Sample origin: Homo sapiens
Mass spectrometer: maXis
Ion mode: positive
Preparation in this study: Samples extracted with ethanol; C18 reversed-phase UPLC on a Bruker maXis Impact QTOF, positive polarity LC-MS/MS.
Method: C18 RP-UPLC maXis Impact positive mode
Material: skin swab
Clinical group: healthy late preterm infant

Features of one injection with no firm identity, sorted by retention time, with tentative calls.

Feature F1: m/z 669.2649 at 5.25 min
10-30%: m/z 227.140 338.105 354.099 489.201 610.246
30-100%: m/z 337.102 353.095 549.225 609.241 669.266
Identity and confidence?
Losses from the precursor: C2H4O2 to 609.241, C6H12O6 to 489.201. No confident formula. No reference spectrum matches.

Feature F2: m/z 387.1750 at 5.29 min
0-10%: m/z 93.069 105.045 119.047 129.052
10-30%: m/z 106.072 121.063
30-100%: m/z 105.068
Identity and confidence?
Ion C21H27N2O3S+, likely [M+H]+ of C21H26N2O3S; structure open. A better scan would help confirm this. (p = 0.73).
Fragment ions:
- 121.063: C8H9O+
- 119.047: C3H7N2O3+
- 105.068: C8H9+
- 105.045: C6H5N2+
- 93.069: C7H9+

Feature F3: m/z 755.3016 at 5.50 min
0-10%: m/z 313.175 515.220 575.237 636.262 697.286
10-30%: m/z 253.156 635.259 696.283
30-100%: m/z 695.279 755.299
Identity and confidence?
Losses from the precursor: C2H4O2 to 695.279, C6H12O6 to 575.237. No confident formula. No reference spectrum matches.

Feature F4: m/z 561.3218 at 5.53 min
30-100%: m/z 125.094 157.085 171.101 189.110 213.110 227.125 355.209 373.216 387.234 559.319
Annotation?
No confident formula. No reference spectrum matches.

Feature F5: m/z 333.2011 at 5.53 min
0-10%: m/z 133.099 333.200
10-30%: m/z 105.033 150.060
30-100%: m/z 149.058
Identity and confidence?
Tentative composition C18H30NaO4+. Another ion of the same compound would help confirm this. (p = 0.72).
Fragment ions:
- 149.058: C7H10NaO2+

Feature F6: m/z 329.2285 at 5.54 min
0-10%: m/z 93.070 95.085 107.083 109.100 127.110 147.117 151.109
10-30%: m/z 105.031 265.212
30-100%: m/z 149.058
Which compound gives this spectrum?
Tentative composition C18H33O5+. Another ion of the same compound would help confirm this. Much of the strong signal is not assigned to this ion.

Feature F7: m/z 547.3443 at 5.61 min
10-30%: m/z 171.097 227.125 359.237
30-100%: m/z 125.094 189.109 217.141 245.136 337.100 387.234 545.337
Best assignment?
Tentative composition C28H51O10+. A better scan would help confirm this.

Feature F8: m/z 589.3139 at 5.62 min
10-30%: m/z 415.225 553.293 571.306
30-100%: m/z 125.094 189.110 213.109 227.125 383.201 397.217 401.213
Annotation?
Losses from the precursor: H2O to 571.306, 2 H2O to 553.293. No confident formula. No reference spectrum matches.

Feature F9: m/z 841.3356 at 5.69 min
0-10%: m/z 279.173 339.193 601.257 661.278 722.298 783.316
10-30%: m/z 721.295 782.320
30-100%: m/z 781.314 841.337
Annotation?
Losses from the precursor: C2H4O2 to 781.314, C6H12O6 to 661.278. No confident formula. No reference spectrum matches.

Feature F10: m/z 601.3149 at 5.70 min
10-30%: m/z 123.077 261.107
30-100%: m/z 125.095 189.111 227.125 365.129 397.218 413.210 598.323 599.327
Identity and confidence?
No confident formula. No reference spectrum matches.

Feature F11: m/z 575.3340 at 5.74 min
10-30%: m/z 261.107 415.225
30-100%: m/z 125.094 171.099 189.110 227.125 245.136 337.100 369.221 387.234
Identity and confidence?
No confident formula. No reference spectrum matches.

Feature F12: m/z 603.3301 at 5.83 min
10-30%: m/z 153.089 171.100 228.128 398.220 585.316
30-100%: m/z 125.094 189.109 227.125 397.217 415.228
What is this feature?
Tentative composition C30H49O12+. What was isolated is the M+2 isotope of that ion.

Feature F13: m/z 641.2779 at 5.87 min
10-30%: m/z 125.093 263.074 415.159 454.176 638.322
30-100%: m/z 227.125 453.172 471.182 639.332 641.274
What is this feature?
No confident formula. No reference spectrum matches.

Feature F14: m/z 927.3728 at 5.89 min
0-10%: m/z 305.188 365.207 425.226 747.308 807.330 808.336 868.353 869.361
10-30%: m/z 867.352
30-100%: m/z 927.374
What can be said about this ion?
Losses from the precursor: C2H4O2 to 867.352, C6H12O6 to 747.308. No confident formula. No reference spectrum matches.

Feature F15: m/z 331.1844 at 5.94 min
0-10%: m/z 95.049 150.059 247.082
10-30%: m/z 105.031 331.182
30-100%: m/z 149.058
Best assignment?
Tentatively 2-(2-heptoxyethoxy)ethyl benzoate, CCCCCCCOCCOCCOC(=O)c1ccccc1 (C18H28O4, [M+Na]+). (p = 0.56).
Structure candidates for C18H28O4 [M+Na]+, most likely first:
- 2-(2-heptoxyethoxy)ethyl benzoate, CCCCCCCOCCOCCOC(=O)c1ccccc1: 0.56
- other: 0.44
Fragment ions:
- 149.058: C7H10NaO2+
- 105.031: C5H6NaO+
- 95.049: C6H7O+

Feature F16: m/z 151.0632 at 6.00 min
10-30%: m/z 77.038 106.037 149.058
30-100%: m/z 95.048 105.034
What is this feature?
Ion C6H7N4O+, likely [M+H]+ of C6H6N4O; structure open. A better scan would help confirm this. (p = 0.78)

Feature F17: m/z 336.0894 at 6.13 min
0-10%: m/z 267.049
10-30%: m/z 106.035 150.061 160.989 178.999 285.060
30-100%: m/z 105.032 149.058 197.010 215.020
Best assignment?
Reads as calcium adduct ion (CaC11H22NO8+). (p = 0.53)

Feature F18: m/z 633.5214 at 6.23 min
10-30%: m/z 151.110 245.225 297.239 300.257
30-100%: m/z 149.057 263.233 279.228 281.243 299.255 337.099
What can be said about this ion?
No confident formula. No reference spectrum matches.

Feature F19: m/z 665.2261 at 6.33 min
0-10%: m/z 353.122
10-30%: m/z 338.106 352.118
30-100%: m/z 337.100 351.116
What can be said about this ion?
Formula candidates: C28H41O18+ (score 0.25, explains 93%); C35H37O13+ (score 0.09, explains 93%). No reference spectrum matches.

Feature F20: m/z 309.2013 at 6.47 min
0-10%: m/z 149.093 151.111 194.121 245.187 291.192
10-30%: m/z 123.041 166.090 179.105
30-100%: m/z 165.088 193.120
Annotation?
Formula candidates: C13H29N2O6+ (score 0.77, explains 87%). The first would be C13H28N2O6 as [M+H]+. If C13H29N2O6+: assigned ions: 291.192 C13H27N2O5+, 245.187 C12H25N2O3+, 193.120 C7H17N2O4+, 179.105 C6H15N2O4+, 165.088 C5H13N2O4+, 151.111 C10H15O+, 149.093 C5H13N2O3+, 123.041 C2H7N2O4+. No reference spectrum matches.

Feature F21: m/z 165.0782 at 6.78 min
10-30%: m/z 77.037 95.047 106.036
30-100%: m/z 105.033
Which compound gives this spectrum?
Formula candidates: C7H9N4O+ (score 0.42, explains 71%). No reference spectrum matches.

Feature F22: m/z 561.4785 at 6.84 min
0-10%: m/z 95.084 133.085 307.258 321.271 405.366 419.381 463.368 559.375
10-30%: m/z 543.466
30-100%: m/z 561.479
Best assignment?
Losses from the precursor: H2O to 543.466. No confident formula. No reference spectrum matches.

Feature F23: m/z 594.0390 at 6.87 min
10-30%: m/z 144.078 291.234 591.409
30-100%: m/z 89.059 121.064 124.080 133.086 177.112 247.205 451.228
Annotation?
Small ions: 89.059 C4H9O2+. Possible markers: 89.059 (polyethylene glycol unit). No confident formula. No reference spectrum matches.

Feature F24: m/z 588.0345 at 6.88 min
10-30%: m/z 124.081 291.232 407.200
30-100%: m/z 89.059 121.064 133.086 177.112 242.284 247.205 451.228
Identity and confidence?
Small ions: 89.059 C4H9O2+. Possible markers: 89.059 (polyethylene glycol unit). No confident formula. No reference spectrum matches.

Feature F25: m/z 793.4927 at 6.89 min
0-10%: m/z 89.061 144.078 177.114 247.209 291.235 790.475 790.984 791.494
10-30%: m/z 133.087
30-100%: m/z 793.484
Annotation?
Small ions: 89.061 C4H9O2+. Possible markers: 89.061 (polyethylene glycol unit). No confident formula. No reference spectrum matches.

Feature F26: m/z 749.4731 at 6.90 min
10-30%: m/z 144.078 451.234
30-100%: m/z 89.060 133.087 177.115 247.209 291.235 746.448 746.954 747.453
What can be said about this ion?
Small ions: 89.060 C4H9O2+. Possible markers: 89.060 (polyethylene glycol unit). No confident formula. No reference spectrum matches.

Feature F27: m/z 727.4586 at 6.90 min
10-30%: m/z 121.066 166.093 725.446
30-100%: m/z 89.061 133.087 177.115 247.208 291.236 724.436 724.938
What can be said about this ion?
Small ions: 89.061 C4H9O2+. Possible markers: 89.061 (polyethylene glycol unit). No confident formula. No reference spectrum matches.

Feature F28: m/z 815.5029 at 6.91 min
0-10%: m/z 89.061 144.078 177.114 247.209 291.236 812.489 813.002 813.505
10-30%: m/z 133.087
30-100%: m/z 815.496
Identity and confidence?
Small ions: 89.061 C4H9O2+. Possible markers: 89.061 (polyethylene glycol unit). No confident formula. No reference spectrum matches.

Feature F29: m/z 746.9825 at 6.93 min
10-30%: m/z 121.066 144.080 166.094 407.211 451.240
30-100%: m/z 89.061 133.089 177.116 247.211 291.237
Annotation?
Small ions: 89.061 C4H9O2+. Possible markers: 89.061 (polyethylene glycol unit). No confident formula. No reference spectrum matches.

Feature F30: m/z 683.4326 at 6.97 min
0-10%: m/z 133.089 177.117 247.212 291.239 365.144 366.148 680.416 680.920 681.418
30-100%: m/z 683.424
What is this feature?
No confident formula. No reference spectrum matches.
